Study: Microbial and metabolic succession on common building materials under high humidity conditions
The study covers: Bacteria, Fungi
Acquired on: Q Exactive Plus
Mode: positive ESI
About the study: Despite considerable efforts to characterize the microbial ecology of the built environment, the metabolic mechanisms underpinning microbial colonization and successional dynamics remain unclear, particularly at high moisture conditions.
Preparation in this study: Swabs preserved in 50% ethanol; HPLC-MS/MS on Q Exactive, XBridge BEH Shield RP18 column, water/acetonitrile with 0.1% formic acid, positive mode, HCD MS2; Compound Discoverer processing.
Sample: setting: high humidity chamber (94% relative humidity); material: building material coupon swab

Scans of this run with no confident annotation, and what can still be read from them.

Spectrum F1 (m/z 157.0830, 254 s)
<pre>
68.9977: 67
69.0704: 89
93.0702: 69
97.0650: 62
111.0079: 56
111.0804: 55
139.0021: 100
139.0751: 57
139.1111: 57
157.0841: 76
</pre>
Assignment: Best ion formula, uncertain: C6H14NaO3+. This ion alone may not settle the call.

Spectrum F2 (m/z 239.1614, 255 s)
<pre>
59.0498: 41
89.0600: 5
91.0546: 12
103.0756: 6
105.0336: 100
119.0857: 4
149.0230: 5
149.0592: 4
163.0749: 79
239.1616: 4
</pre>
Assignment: Best ion formula, uncertain: C12H24NaO3+. This ion alone may not settle the call.

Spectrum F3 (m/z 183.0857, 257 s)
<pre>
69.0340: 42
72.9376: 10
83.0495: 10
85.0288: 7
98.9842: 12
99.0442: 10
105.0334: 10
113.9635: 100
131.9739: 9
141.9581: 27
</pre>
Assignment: Ion formula C6H15O6+; adduct and structure open. Some main peaks are unassigned, so the spectrum may be mixed.

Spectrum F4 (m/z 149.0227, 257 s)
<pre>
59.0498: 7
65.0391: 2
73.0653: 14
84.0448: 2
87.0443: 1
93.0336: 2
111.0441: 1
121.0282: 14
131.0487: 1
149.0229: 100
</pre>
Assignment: Ion formula C8H5O3+; adduct and structure open.

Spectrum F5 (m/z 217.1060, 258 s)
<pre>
69.0704: 79 "C5H9+"
84.0446: 19
88.1123: 90
111.0440: 28 "C6H7O2+"
111.1168: 62 "C8H15+"
155.0697: 59 "C8H11O3+ (C2H6O2 lost)"
171.1488: 16
173.0804: 48 "C8H13O4+ (C2H4O lost)"
200.1274: 100
217.1053: 48 "precursor"
</pre>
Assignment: Likely formula C10H16O5 ([M+H]+, ion C10H17O5+). This scan alone may not settle the call.
Ranked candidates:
Lactone G (AA-DEG), O=C1CCCCC(=O)OCCOCCO1 as [M+H]+ (26%)
bis(2-hydroxyethyl) hexanedioate, O=C(CCCCC(=O)OCCO)OCCO as [M+H-H2O]+ (8%)
6-[2-(2-hydroxyethoxy)ethoxy]-6-oxohexanoic acid, O=C(O)CCCCC(=O)OCCOCCO as [M+H-H2O]+ (3%)
other (63%)

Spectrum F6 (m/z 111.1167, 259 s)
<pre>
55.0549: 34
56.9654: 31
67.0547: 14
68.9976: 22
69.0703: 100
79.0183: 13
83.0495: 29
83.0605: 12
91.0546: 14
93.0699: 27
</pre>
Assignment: Best ion formula, uncertain: C8H15+. Possibly formed in the source.

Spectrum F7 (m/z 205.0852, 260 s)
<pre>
57.0704: 11 "C4H9+"
60.0449: 7
85.0288: 11 "C4H5O2+"
87.0444: 22 "C4H7O2+"
95.0858: 8
123.0803: 26 "C8H11O+ (C4H2O2 lost)"
149.0229: 100 "C8H5O3+ (C4H8 lost)"
151.0748: 15 "C9H11O2+ (C3H2O lost)"
163.9397: 9
169.0849: 13
</pre>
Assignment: [M+H-H2O]+ of C12H14O4; best candidate, uncertain: Monobutyl phthalate, CCCCOC(=O)c1ccccc1C(=O)O.
Ranked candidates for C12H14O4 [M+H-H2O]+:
Monobutyl phthalate, CCCCOC(=O)c1ccccc1C(=O)O (63%)
Diethyl phthalate, CCOC(=O)c1ccccc1C(=O)OCC (4%)
other (33%)

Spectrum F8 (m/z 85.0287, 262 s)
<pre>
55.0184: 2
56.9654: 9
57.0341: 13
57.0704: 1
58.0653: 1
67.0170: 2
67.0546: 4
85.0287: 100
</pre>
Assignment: Precursor loses CO to 57.0341, CH2O to 55.0184. Small ions: 57.0341 C3H5O+, 55.0184 C3H3O+. No formula scored well. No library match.

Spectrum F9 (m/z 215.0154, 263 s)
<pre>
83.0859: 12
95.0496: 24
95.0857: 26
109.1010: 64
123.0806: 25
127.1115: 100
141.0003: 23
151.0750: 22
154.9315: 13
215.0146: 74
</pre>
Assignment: No formula scored well. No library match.

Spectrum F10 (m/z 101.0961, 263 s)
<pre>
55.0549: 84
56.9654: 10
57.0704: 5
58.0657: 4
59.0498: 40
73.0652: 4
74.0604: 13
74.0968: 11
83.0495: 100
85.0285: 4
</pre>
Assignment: Ion formula C6H13O+; adduct and structure open. This scan alone may not settle the call.

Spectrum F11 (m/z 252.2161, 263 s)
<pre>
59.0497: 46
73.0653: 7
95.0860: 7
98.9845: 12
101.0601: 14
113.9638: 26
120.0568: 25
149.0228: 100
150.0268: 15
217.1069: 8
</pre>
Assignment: No formula scored well. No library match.

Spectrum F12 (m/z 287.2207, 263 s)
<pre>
69.0705: 100 "C5H9+"
91.0541: 8 "C7H7+"
98.9840: 11
107.0490: 24 "C7H7O+"
111.1166: 81 "C8H15+"
113.9638: 24
119.0854: 82 "C9H11+"
124.9999: 8
135.0805: 34 "C9H11O+"
276.2060: 7
</pre>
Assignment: Likely 2,2,4-Trimethyl-1,3-pentadienol diisobutyrate, CC(C)C(=O)OCC(C)(C)C(OC(=O)C(C)C)C(C)C (C16H30O4, [M+H]+).
Ranked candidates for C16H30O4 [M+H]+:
2,2,4-Trimethyl-1,3-pentadienol diisobutyrate, CC(C)C(=O)OCC(C)(C)C(OC(=O)C(C)C)C(C)C (78%)
other (22%)

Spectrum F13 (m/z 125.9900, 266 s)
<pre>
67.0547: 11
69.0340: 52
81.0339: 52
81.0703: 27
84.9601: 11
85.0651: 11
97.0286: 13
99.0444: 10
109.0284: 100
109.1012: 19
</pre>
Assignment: No formula scored well. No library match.

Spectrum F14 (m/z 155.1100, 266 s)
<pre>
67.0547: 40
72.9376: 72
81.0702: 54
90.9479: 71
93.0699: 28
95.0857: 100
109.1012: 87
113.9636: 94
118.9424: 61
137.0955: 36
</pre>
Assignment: No formula scored well. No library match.

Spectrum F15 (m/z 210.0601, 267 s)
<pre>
59.0498: 14 "C3H7O+"
105.0335: 12
107.0860: 6
111.0077: 25 "C5H3O3+ (CH9NO4 lost)"
129.0179: 100 "C5H5O4+ (CH7NO3 lost)"
139.0021: 54
147.0286: 13 "C5H7O5+ (CH5NO2 lost)"
149.0597: 18
157.0128: 24 "C6H5O5+ (2 H2O + NH3 lost)"
175.0229: 5 "C6H7O6+ (H2O + NH3 lost)"
</pre>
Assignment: Likely Citric acid, O=C(O)CC(O)(CC(=O)O)C(=O)O (C6H8O7, [M+NH4]+). Class: Carboxylic acids and derivatives.
Ranked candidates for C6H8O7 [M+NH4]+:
Citric acid, O=C(O)CC(O)(CC(=O)O)C(=O)O (84%)
other (16%)
